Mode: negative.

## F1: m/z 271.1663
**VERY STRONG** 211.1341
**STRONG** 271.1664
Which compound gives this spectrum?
Best ion formula, uncertain: C13H23N2O4-.
Annotated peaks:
- 211.1341 C12H19O3-
- 271.1664 precursor

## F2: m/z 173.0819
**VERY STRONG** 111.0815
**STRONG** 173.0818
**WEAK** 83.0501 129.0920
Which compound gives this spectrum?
[M-H]- of C8H14O4, probably Suberic acid, O=C(O)CCCCCCC(=O)O.
Annotated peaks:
- 83.0501 C5H7O-
- 111.0815 C7H11O-
- 129.0920 C7H13O2-
- 173.0818 precursor
Candidates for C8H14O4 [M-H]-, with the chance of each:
- Suberic acid, O=C(O)CCCCCCC(=O)O, p=0.82
- not listed, p=0.18

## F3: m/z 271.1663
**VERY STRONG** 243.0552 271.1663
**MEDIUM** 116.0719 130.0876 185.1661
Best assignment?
C13H23N2O4-; most likely C13H24N2O4 as [M-H]-. No structure assigned.

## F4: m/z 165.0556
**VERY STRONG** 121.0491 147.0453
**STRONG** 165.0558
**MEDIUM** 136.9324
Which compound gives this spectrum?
Composition C9H9O3-; not identified further.

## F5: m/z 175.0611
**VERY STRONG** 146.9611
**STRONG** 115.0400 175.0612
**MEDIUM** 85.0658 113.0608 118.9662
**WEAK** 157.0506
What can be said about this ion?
Composition C7H11O5-; not identified further.

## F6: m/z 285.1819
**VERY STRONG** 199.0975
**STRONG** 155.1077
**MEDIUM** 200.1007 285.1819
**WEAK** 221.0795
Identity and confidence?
Best ion formula, uncertain: C14H25N2O4-.
Annotated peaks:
- 155.1077 C9H15O2-
- 199.0975 C10H15O4-
- 285.1819 precursor

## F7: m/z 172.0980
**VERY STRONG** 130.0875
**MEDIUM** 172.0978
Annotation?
[M-H]- of C8H15NO3; a weak lead is N-acetyl-l-leucine, CC(=O)NC(CC(C)C)C(=O)O or something close to it. Likely class: Carboxylic acids and derivatives.
Annotated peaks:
- 130.0875 C6H12NO2-
- 172.0978 precursor
Candidates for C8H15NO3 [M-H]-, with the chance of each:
- N-acetyl-l-leucine, CC(=O)NC(CC(C)C)C(=O)O, p=0.51
- N-Acetyl-allo-isoleucine, CCC(C)C(NC(C)=O)C(=O)O, p=0.09
- N-acetyl-d-norleucine, CCCCC(NC(C)=O)C(=O)O, p=0.03
- not listed, p=0.37

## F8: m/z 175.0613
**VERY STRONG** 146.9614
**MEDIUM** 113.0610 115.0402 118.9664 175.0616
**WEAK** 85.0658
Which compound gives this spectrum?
Composition C7H11O5-; not identified further. Some main peaks are unassigned, so the spectrum may be mixed.

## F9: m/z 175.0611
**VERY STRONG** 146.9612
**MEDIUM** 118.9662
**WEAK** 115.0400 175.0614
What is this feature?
Composition C7H11O5-; not identified further. A better scan would help confirm this. Some main peaks are unassigned, so the spectrum may be mixed.

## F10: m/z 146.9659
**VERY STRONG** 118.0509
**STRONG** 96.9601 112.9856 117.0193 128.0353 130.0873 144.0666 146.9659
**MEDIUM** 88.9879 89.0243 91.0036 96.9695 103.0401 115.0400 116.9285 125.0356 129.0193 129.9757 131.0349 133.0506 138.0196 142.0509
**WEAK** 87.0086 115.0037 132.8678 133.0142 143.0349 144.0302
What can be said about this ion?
Formula: undetermined. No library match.

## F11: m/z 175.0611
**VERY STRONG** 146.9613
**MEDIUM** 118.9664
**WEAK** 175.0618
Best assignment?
Composition C7H11O5-; not identified further. A better scan would help confirm this. Some main peaks are unassigned, so the spectrum may be mixed.

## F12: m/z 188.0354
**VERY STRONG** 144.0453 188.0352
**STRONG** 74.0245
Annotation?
Best ion formula, uncertain: C10H6NO3-.
Annotated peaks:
- 144.0453 C9H6NO-
- 188.0352 precursor

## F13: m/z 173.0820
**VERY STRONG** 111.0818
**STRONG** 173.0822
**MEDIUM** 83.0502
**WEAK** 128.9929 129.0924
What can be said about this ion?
[M-H]- of C8H14O4, probably Suberic acid, O=C(O)CCCCCCC(=O)O. Likely class: Fatty Acyls.
Annotated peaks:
- 83.0502 C5H7O-
- 111.0818 C7H11O-
- 129.0924 C7H13O2-
- 173.0822 precursor
Candidates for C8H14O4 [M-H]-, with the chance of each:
- Suberic acid, O=C(O)CCCCCCC(=O)O, p=0.81
- not listed, p=0.19

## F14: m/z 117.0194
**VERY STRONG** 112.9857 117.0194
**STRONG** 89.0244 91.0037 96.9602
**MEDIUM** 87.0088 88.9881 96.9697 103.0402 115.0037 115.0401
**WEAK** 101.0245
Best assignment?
C4H5O4-; most likely C4H6O4 as [M-H]-. No structure assigned.

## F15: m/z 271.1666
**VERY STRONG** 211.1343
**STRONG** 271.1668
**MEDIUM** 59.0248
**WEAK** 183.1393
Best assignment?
Best ion formula, uncertain: C13H23N2O4-. A better scan would help confirm this.
Annotated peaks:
- 183.1393 C11H19O2-
- 211.1343 C12H19O3-
- 271.1668 precursor

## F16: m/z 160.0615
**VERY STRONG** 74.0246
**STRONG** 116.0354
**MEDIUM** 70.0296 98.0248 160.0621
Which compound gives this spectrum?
[M-H]- of C6H11NO4, probably N-acetyl-threonine, CC(=O)NC(C(=O)O)C(C)O. Likely class: Carboxylic acids and derivatives.
Annotated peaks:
- 70.0296 C3H4NO-
- 74.0246 C2H4NO2- glycinate
- 98.0248 C4H4NO2-
- 116.0354 C4H6NO3-
- 160.0621 precursor
Candidates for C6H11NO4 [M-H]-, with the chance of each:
- N-acetyl-threonine, CC(=O)NC(C(=O)O)C(C)O, p=0.85
- not listed, p=0.15

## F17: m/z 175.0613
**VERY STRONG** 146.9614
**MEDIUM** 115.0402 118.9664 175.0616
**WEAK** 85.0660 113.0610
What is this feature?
Composition C7H11O5-; not identified further. Some main peaks are unassigned, so the spectrum may be mixed.

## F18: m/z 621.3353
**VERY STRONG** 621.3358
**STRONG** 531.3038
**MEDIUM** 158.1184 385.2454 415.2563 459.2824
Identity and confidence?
Losses from the precursor: C6H10O5 to 459.2824. Fragments with one fitting formula: 158.1184 C8H16NO2-. Formula candidates: C27H49N4O12- 0.23. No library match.

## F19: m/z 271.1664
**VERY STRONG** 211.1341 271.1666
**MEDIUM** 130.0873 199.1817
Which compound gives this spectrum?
Best ion formula, uncertain: C13H23N2O4-.
Annotated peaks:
- 130.0873 C6H12NO2-
- 199.1817 C11H23N2O-
- 211.1341 C12H19O3-
- 271.1666 precursor
